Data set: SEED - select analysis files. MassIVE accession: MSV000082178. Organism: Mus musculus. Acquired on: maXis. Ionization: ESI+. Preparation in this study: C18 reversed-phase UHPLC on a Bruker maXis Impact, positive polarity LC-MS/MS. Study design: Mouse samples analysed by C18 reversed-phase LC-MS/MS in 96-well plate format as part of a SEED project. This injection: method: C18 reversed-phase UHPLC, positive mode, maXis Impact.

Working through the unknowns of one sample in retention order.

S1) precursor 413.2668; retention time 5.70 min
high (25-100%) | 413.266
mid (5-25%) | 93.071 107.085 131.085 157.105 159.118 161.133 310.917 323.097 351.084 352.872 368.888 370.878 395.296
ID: Best ion formula, uncertain: C24H38NaO4+. This scan alone may not settle the call.

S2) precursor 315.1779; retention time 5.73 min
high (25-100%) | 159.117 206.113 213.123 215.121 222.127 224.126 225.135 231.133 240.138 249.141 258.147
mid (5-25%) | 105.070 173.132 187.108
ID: Small ions: 159.117 C12H15+, 105.070 C8H9+.

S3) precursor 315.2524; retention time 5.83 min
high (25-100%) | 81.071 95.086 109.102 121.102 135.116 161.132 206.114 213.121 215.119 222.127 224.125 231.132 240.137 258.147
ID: Best ion formula, uncertain: C18H35O4+. Much of the strong signal is not assigned to this ion.

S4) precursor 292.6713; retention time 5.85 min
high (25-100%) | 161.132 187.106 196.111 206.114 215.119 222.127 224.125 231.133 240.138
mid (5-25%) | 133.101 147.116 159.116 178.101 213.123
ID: No annotation.

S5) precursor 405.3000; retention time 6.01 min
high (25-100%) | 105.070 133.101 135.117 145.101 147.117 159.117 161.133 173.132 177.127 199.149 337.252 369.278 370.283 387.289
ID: Neutral losses: H2O to 387.289, 2 H2O to 369.278. Likely COC(=O)CCC(C)C1CCC2C3CC(=O)C4CC(O)CCC4(C)C3CCC12C or a close isomer (C25H40O4, [M+H]+). Class: Steroids and steroid derivatives.
Candidates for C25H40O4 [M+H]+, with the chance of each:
0.24 COC(=O)CCC(C)C1CCC2C3C(=O)CC4CC(O)CCC4(C)C3CCC12C
0.08 COC(=O)CCC(C)C1CCC2C3CC(=O)C4CC(O)CCC4(C)C3CCC12C
0.68 not listed

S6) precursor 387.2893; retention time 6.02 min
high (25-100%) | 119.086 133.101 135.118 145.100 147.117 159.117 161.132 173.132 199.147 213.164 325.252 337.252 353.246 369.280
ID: Neutral losses: H2O to 369.280. Main product ions: 325.252 C23H33O+, 161.132 C12H17+, 159.117 C12H15+, 147.117 C11H15+. Likely COC(=O)CCC(C)C1CCC2C3C(O)C(O)C4CC(O)CCC4(C)C3CCC12C or a close isomer (C25H42O5, [M+H-2H2O]+). Class: Steroids and steroid derivatives.
Candidates, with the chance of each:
0.22 COC(=O)CCC(C)C1CCC2C3C(O)C(O)C4CC(O)CCC4(C)C3CCC12C as [M+H-2H2O]+
0.08 COC(=O)CCC(C)C1CCC2C3C(O)CC4(O)CC(O)CCC4(C)C3CCC12C as [M+H-2H2O]+
0.04 COC(=O)CCC(C)C1CCC2C3CC(=O)C4CC(O)CCC4(C)C3CCC12C as [M+H-H2O]+
0.66 not listed

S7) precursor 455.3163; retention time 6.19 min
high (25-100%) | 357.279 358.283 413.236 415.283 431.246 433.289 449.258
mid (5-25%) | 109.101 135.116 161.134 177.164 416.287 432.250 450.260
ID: Best ion formula, uncertain: C29H43O4+. This scan alone may not settle the call.

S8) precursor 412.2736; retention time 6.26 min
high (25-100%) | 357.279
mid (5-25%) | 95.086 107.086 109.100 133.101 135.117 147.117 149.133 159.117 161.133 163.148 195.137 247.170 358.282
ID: Small ions: 163.148 C12H19+, 161.133 C12H17+, 159.117 C12H15+, 135.117 C10H15+, 133.101 C10H13+, 95.086 C7H11+.

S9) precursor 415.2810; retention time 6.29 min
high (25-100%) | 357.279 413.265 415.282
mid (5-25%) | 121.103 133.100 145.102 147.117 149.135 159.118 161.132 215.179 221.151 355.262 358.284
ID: Ion formula C24H40NaO4+; adduct and structure open. Class: Steroids and steroid derivatives.

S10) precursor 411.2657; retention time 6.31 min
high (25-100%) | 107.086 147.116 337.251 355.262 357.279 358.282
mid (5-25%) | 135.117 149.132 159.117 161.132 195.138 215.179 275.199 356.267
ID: Small ions: 161.132 C12H17+, 159.117 C12H15+, 149.132 C11H17+, 135.117 C10H15+, 107.086 C8H11+.

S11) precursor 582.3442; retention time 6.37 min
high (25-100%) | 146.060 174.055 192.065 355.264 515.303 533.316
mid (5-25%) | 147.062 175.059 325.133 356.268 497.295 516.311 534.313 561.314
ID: Likely formula C34H47NO7 ([M+H]+, ion C34H48NO7+). This scan alone may not settle the call.
Candidates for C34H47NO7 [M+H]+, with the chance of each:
0.18 CC(CCC(=O)O)C1CCC2C3C(O)CC4CC(OC(=O)CC5C(=O)Nc6ccccc65)CCC4(C)C3CC(O)C12C (in silico)
0.82 not listed

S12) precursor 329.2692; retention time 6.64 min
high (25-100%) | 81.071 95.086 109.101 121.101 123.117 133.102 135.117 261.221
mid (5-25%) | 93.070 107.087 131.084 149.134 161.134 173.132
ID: Tentatively the lipid FA 18:1;O2 methyl ester (C19H36O4, [M+H]+).

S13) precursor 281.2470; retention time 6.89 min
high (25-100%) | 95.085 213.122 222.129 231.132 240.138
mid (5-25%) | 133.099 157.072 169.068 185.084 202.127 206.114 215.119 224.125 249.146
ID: Best ion formula, uncertain: C18H33O2+. This scan alone may not settle the call. Much of the strong signal is not assigned to this ion.

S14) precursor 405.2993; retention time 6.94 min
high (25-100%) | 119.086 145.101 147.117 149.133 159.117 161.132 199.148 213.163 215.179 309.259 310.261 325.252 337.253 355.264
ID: [M+H]+ of C25H40O4; best candidate, uncertain: methyl (3alpha)-3-hydroxy-12-oxocholan-24-oate, COC(=O)CCC(C)C1CCC2C3CCC4CC(O)CCC4(C)C3CC(=O)C12C. Class: Steroids and steroid derivatives.
Candidates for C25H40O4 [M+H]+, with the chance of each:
0.60 methyl (3alpha)-3-hydroxy-12-oxocholan-24-oate, COC(=O)CCC(C)C1CCC2C3CCC4CC(O)CCC4(C)C3CC(=O)C12C
0.07 7b-Hydroxy-3-oxo-5b-cholan-24-oate, COC(=O)CCC(C)C1CCC2C3C(O)CC4CC(=O)CCC4(C)C3CCC12C
0.07 COC(=O)CCC(C)C1CCC2C3CCC4CCCCC4(C)C3C(O)C(=O)C12C
0.03 COC1CCC2(C)C(CCC3C2CC(=O)C2(C)C(C(C)CCC(=O)O)CCC32)C1
0.23 not listed

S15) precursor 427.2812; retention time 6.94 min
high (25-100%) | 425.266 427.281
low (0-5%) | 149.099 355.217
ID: Ion formula C25H40NaO4+; adduct and structure open. This ion alone may not settle the call.

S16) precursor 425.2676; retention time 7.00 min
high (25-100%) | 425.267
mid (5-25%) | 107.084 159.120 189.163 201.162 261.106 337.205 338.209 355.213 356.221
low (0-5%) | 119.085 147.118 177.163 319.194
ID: Best ion formula, uncertain: C25H38NaO4+. This ion alone may not settle the call.

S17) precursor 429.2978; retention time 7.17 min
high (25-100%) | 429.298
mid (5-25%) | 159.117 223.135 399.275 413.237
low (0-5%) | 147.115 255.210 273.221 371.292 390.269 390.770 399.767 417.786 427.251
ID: Small ions: 159.117 C12H15+.

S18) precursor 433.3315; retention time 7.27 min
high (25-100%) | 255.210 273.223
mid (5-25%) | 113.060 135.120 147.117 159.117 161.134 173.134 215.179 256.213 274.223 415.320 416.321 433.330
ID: Neutral losses: H2O to 415.320. Best ion formula, uncertain: C27H45O4+. This spectrum alone may not be enough to confirm it.

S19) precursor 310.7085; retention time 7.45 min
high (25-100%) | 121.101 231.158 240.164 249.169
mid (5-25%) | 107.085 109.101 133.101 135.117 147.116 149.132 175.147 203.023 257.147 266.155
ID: Small ions: 109.101 C8H13+, 107.085 C8H11+.

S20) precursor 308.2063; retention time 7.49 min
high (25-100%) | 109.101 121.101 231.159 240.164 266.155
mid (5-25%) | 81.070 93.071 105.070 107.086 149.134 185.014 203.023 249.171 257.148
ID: Small ions: 107.086 C8H11+, 105.070 C8H9+, 81.070 C6H9+.

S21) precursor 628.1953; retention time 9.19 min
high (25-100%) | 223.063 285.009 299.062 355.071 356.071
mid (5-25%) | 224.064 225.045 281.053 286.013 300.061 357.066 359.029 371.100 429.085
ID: Likely siloxane background ion.

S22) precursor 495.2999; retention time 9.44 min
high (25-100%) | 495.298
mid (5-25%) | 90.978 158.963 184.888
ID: Ion formula C29H45NaO3P+; adduct and structure open. This ion alone may not settle the call.

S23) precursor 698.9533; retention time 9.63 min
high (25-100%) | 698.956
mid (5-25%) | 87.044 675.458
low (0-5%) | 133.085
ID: Likely siloxane background ion. This scan alone may not settle the call.

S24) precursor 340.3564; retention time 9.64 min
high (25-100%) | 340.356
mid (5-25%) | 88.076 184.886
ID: Best ion formula, uncertain: C22H46NO+.

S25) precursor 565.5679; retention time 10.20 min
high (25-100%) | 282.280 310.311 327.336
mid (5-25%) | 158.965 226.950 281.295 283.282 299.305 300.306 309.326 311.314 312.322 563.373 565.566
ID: Peaks explained: 327.336 C20H43N2O+, 310.311 C20H40NO+, 282.280 C18H36NO+. Likely N-[2-(hexadecanoylamino)ethyl]octadecanamide, CCCCCCCCCCCCCCCCCC(=O)NCCNC(=O)CCCCCCCCCCCCCCC or a close isomer (C36H72N2O2, [M+H]+).
Candidates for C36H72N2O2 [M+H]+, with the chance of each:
0.72 N-[2-(hexadecanoylamino)ethyl]octadecanamide, CCCCCCCCCCCCCCCCCC(=O)NCCNC(=O)CCCCCCCCCCCCCCC
0.28 not listed

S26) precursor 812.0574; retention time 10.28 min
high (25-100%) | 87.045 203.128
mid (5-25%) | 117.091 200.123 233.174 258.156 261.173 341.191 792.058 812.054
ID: Small ions: 117.091 C6H13O2+, 87.045 C4H7O2+.

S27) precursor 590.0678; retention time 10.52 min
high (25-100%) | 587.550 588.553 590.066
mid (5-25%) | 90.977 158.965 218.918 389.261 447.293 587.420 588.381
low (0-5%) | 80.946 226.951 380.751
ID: Likely inorganic or metal-containing ion. This scan alone may not settle the call.

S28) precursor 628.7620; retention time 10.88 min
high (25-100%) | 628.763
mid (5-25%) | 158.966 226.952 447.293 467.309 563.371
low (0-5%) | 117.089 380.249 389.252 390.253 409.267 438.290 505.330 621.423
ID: Likely inorganic or metal-containing ion. This scan alone may not settle the call.

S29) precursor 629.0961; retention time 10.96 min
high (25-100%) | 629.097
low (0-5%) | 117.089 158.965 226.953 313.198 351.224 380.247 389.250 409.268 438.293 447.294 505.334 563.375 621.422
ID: Likely inorganic or metal-containing ion. This scan alone may not settle the call.
